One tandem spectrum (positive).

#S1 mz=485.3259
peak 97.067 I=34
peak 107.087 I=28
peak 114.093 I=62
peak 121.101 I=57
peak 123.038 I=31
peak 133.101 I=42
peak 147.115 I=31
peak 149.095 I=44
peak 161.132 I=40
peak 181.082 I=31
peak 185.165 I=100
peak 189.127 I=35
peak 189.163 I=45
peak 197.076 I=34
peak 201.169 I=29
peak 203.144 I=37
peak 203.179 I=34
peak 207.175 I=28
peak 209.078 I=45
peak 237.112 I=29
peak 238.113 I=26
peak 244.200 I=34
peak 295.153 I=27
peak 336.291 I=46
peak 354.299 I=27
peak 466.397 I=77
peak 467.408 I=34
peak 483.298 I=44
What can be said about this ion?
Tentative composition C30H45O5+. RT = 4.7 min

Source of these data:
Species: Rhinoceros unicornis
Instrument: maXis
Study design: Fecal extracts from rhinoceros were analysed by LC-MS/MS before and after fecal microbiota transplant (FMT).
Extract: methanol
Method: maXis C18 UHPLC positive
Material: feces
Project: SD Zoo - Rhino FMT - Maxis
Keywords: Rhino, fecal
Repository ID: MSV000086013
